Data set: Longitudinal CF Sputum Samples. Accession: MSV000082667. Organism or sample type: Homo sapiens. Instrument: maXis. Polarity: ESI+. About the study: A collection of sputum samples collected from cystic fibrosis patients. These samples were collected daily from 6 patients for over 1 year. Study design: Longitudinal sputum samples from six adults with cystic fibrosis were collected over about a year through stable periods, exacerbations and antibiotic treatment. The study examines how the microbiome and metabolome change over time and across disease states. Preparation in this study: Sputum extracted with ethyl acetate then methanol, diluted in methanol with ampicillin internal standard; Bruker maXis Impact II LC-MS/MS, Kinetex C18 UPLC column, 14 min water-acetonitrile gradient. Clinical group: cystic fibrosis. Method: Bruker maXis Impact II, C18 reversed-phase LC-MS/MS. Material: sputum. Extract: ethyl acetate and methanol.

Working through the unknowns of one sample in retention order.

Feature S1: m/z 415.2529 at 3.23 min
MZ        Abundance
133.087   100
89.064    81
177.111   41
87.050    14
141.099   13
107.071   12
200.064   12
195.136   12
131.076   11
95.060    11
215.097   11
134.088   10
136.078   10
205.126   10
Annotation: Ion formula C18H39O10+; adduct and structure open.

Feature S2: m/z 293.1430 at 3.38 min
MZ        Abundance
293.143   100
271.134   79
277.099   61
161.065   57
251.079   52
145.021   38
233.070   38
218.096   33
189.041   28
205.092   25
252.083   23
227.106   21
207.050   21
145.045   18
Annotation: Probably not a sample metabolite as such: calcium adduct ion, CaC15H25O3+. Estimated probability 0.55.

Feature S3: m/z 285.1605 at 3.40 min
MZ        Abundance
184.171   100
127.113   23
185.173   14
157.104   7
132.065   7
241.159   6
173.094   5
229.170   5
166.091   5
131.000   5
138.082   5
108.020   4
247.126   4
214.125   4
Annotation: By mass alone: 127.113 C8H15O+. No formula scored well. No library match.

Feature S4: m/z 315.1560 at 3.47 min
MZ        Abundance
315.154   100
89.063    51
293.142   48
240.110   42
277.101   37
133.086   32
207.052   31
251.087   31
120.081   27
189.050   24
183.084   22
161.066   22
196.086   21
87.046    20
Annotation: By mass alone: 120.081 C8H10N+. Commonly read as 120.081 (phenylalanine immonium), though other structures fit. No formula scored well. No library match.

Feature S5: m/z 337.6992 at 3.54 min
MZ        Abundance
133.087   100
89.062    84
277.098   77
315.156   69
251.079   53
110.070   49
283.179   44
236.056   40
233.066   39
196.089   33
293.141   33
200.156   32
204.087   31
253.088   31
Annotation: No formula scored well. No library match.

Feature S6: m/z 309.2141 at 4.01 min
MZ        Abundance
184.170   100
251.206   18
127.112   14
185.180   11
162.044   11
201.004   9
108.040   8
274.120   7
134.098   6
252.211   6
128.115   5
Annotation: Likely carboxymethyl-dimethyl-[3-(octanoylamino)propyl]azanium, CCCCCCCC(=O)NCCC[N+](C)(C)CC(=O)[O-] (C15H30N2O3, [M+Na]+). Estimated probability 0.71.
Peak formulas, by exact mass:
  127.112 C8H15O+
  184.170 C11H22NO+
  251.206 C13H28N2NaO+ (loss of C2H2O2)
Candidates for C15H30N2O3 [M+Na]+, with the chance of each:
  0.71 carboxymethyl-dimethyl-[3-(octanoylamino)propyl]azanium, CCCCCCCC(=O)NCCC[N+](C)(C)CC(=O)[O-]
  0.29 none of these

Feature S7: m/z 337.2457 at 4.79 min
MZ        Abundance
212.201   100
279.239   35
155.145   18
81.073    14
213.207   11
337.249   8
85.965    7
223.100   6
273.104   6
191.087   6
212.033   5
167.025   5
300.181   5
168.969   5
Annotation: Best ion formula, uncertain: C17H34N2NaO3+. Estimated probability 0.51.
Peak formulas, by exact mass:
  212.201 C13H26NO+
  279.239 C15H32N2NaO+ (loss of C2H2O2)
  337.249 C17H34N2NaO3+ precursor
Candidates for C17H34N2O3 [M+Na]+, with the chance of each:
  0.44 2-[3-(decanoylamino)propyl-dimethylazaniumyl]acetate, CCCCCCCCCC(=O)NCCC[N+](C)(C)CC(=O)[O-]
  0.56 none of these

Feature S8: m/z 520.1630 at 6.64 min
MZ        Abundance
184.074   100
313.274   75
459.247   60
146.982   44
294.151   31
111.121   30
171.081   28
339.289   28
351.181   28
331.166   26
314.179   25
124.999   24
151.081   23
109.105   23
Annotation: No formula scored well. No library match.

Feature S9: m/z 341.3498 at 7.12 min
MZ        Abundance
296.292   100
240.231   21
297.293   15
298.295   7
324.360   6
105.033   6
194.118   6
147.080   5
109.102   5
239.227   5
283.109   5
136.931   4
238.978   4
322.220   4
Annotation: Mass differences fit C2H7N to 296.292. By mass alone: 109.102 C8H13+. Candidate ion formulas, none certain: C21H45N2O+, score 0.19. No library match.

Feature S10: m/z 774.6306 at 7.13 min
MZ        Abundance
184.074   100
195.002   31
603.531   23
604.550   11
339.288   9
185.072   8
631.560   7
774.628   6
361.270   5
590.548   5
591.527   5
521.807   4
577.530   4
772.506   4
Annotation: Likely the lipid PC O-36:1 (C44H88NO7P, [M+H]+). Estimated probability 0.75.
Peak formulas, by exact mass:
  339.288 C21H39O3+
  361.270 C23H37O3+
  590.548 C38H72NO3+
  774.628 C44H89NO7P+ precursor

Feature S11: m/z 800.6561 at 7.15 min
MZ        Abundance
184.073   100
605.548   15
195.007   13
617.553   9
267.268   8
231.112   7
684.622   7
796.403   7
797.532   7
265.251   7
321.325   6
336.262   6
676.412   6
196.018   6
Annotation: A weak lead: PC O-38:2, C46H90NO7P, [M+H]+. A better scan would help confirm this. Estimated probability 0.61.
Peak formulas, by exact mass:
  231.112 C11H20O3P+
  265.251 C18H33O+
  267.268 C18H35O+
  336.262 C17H39NO3P+
  605.548 C39H73O4+
  617.553 C40H73O4+

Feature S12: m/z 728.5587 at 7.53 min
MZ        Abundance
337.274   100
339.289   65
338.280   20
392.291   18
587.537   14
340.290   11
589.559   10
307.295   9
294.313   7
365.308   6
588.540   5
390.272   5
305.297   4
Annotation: Ion C41H79NO7P+, likely [M+H]+ of C41H78NO7P; structure open. Estimated probability 0.98.
Peak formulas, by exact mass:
  294.313 C20H40N+
  337.274 C21H37O3+
  339.289 C21H39O3+
  390.272 C20H41NO4P+
  587.537 C39H71O3+
  589.559 C39H73O3+

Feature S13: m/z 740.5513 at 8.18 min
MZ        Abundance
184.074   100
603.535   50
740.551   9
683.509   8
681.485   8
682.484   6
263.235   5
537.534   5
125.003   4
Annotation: Best ion formula, uncertain: C40H80NNaO7P+. Class: Glycerophospholipids. A better scan would help confirm this. Estimated probability 0.85.
Peak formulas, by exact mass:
  681.485 C37H71NaO7P+ (loss of C3H9N)
  740.551 C40H80NNaO7P+ precursor

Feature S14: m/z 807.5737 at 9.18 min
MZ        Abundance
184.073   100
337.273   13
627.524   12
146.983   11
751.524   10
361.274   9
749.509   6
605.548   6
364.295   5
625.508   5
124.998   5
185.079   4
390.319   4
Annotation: A weak lead: PC 38:6, C46H80NO8P, [M+H]+. The selected precursor is its M+1 isotope peak. Estimated probability 0.63.

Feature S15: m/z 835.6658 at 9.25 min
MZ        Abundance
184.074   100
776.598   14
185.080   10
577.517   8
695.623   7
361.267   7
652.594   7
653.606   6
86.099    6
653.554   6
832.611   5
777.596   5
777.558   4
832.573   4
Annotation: Ion C49H92N2O6P+, likely [M+H]+ of C49H91N2O6P; structure open. Estimated probability 0.75.
Peak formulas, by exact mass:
  776.598 C46H83NO6P+ (loss of C3H9N)
  777.596 C45H82N2O6P+ (loss of C4H10)

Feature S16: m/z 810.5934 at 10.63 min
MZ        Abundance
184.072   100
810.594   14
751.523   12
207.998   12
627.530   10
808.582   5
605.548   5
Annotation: Likely the lipid PC 38:4 (C46H84NO8P, [M+H]+). Estimated probability 0.75.
Peak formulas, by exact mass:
  605.548 C39H73O4+
  751.523 C43H76O8P+ (loss of C3H9N)
  810.594 C46H85NO8P+ precursor

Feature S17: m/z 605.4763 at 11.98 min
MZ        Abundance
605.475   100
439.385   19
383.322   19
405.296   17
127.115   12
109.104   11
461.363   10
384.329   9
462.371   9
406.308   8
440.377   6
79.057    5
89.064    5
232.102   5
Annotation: Ion formula C35H66NaO6+; adduct and structure open. A better scan would help confirm this.

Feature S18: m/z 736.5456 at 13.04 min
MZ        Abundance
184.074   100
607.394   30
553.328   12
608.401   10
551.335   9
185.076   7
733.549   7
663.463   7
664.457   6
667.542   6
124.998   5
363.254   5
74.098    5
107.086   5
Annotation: A weak lead: PS O-33:0, C39H78NO9P, [M+H]+. Estimated probability 0.58.
Peak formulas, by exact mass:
  107.086 C8H11+
  124.998 C2H6O4P+
  551.335 C27H52O9P+
  607.394 C31H60O9P+
  663.463 C35H68O9P+ (loss of C4H11N)
  664.457 C34H67NO9P+ (loss of C5H12)

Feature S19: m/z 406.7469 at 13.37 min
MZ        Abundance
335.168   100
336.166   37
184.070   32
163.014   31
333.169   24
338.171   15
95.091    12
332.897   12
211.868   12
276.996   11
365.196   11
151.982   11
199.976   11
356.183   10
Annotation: No formula scored well. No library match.
